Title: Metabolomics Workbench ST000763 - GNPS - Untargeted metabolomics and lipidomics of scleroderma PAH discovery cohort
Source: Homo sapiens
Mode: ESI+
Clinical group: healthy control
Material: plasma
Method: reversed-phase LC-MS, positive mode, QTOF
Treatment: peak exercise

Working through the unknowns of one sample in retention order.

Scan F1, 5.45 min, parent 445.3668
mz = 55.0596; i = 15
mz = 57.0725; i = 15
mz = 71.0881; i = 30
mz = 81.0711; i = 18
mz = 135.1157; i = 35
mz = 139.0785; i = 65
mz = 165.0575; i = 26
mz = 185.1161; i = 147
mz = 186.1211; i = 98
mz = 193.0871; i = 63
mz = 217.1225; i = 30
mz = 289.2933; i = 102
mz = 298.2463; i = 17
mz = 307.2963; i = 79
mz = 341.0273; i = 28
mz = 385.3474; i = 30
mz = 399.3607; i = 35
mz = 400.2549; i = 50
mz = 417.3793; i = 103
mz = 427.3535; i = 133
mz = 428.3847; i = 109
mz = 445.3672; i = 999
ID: The ion is C29H49O3+. This scan alone may not settle the call.

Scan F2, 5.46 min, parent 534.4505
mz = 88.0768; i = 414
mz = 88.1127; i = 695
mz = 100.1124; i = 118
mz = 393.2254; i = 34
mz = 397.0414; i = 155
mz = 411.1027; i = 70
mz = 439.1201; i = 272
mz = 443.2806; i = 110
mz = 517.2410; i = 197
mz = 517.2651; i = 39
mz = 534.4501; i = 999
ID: Small ions: 100.1124 C6H14N+, 88.1127 C5H14N+, 88.0768 C4H10NO+.

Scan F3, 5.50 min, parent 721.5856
mz = 100.1134; i = 8
mz = 184.0734; i = 302; label = C5H15NO4P+
mz = 185.0760; i = 17
mz = 622.3454; i = 7
mz = 721.5845; i = 999; label = C39H82N2O7P+ (precursor)
ID: Ion C39H82N2O7P+, likely [M+H]+ of C39H81N2O7P; structure open. Confidence 0.74.

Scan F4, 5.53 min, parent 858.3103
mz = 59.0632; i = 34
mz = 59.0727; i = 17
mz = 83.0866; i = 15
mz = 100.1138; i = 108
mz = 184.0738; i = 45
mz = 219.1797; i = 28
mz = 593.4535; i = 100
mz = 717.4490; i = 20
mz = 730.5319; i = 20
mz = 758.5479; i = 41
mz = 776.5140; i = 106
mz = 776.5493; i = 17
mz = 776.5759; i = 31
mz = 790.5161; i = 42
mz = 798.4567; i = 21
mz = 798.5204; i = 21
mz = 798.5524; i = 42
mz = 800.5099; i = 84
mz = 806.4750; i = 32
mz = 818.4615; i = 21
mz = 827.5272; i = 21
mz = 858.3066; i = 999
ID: Small ions: 100.1138 C6H14N+, 83.0866 C6H11+.

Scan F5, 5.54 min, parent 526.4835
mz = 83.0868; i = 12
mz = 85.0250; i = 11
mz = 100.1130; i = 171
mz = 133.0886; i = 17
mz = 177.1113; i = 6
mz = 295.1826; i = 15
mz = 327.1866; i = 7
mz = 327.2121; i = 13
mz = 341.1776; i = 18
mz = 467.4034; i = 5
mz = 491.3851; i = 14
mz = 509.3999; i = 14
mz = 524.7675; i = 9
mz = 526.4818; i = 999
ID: Ranked ion formulas (unconfirmed): C32H64NO4+ (43% of fragment height). Assuming C32H64NO4+: main product ions: 100.1130 C6H14N+, 83.0868 C6H11+.

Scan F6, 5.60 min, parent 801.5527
mz = 203.1433; i = 93; label = C14H19O+
mz = 219.1741; i = 999; label = C15H23O+
mz = 220.1440; i = 35
mz = 566.3583; i = 23
mz = 616.3365; i = 21
mz = 672.3989; i = 26
mz = 728.4623; i = 103; label = C44H62N3O6+ loss of C4H11N
mz = 784.5245; i = 377; label = C48H70N3O6+ loss of NH3
mz = 798.9927; i = 22
mz = 801.5508; i = 511; label = C48H73N4O6+ (precursor)
ID: Tentatively Irganox 3114, CC(C)(C)c1cc(Cn2c(=O)n(Cc3cc(C(C)(C)C)c(O)c(C(C)(C)C)c3)c(=O)n(Cc3cc(C(C)(C)C)c(O)c(C(C)(C)C)c3)c2=O)cc(C(C)(C)C)c1O (C48H69N3O6, [M+NH4]+). Confidence 0.66.
Structure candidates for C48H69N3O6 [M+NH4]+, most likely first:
- Irganox 3114, CC(C)(C)c1cc(Cn2c(=O)n(Cc3cc(C(C)(C)C)c(O)c(C(C)(C)C)c3)c(=O)n(Cc3cc(C(C)(C)C)c(O)c(C(C)(C)C)c3)c2=O)cc(C(C)(C)C)c1O, p=66%
- not listed, p=34%

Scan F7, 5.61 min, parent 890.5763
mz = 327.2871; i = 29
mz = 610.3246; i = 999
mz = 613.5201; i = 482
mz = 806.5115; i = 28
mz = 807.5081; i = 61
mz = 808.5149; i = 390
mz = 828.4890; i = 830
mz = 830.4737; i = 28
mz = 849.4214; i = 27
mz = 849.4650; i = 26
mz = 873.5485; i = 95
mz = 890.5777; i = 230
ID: The ion is C46H85NO13P+. Some main peaks are unassigned, so the spectrum may be mixed.

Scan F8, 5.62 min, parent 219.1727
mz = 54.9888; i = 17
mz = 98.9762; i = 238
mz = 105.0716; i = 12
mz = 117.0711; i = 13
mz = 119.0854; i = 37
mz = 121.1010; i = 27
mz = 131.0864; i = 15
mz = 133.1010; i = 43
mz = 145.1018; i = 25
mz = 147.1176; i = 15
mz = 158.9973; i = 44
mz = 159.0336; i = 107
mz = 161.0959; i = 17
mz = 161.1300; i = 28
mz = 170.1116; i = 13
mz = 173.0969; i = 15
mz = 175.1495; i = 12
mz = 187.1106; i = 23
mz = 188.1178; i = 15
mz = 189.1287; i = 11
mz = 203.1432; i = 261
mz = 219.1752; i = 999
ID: The ion is C15H23O+.

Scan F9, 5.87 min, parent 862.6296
mz = 264.2688; i = 248; label = C18H34N+
mz = 282.2800; i = 28
mz = 490.4996; i = 24
mz = 502.4980; i = 127; label = C34H64NO+
mz = 520.5090; i = 908; label = C34H66NO2+
mz = 538.5201; i = 151; label = C34H68NO3+
mz = 682.5618; i = 50; label = C40H76NO7+
mz = 802.5430; i = 26
mz = 804.5540; i = 37
mz = 844.6134; i = 999; label = C46H86NO12+ loss of H2O
mz = 862.6255; i = 949; label = C46H88NO13+ (precursor)
ID: Tentatively the lipid Hex2Cer 34:1;O2 (C46H87NO13, [M+H]+). Confidence 0.67.

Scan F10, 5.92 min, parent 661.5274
mz = 264.2680; i = 124; label = C18H34N+
mz = 280.2636; i = 51; label = C18H34NO+
mz = 502.4989; i = 386; label = C34H64NO+
mz = 520.5085; i = 999; label = C34H66NO2+
mz = 600.4757; i = 46; label = C34H67NO5P+ loss of C2H7NO
mz = 643.5194; i = 149; label = C36H72N2O5P+ loss of H2O
mz = 661.5246; i = 843; label = C36H74N2O6P+ (precursor)
ID: Likely the lipid PE-Cer 34:1;O2 (C36H73N2O6P, [M+H]+). Confidence 0.73.

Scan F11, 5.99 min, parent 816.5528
mz = 146.9821; i = 6; label = C2H5NaO4P+
mz = 184.0735; i = 46
mz = 611.5016; i = 10
mz = 621.4879; i = 7
mz = 627.5330; i = 10
mz = 633.4839; i = 108
mz = 645.4837; i = 7
mz = 675.5297; i = 8
mz = 729.5829; i = 12
mz = 757.4771; i = 115; label = C42H71NaO8P+ loss of C3H9N
mz = 758.5663; i = 59
mz = 769.4745; i = 6
mz = 786.5461; i = 7; label = C44H78NNaO7P+ loss of CH2O
mz = 804.5519; i = 31
mz = 816.5532; i = 999; label = C45H80NNaO8P+ (precursor)
ID: Tentative composition C45H80NNaO8P+. Likely class: Glycerophospholipids. This scan alone may not settle the call. Confidence 0.81.

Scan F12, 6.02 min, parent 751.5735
mz = 568.5075; i = 142
mz = 692.4996; i = 241; label = C38H72NNaO6P+ loss of C3H9N
mz = 751.5729; i = 999; label = C41H81N2NaO6P+ (precursor)
ID: [M+Na]+ of SM 36:2;O2, C41H81N2O6P. Confidence 0.96.

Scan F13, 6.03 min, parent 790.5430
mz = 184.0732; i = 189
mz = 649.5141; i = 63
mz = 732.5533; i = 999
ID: Tentative composition C43H78NNaO8P+. This scan alone may not settle the call.

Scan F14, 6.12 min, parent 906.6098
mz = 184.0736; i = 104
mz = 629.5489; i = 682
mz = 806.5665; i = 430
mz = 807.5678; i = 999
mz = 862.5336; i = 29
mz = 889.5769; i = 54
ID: The ion is C47H89NO13P+.

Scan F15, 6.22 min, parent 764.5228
mz = 579.5347; i = 553; label = C37H71O4+
mz = 623.5045; i = 999; label = C41H67O4+
mz = 764.5292; i = 879; label = C43H75NO8P+ (precursor)
ID: The ion is C43H75NO8P+. This scan alone may not settle the call. Confidence 0.95.
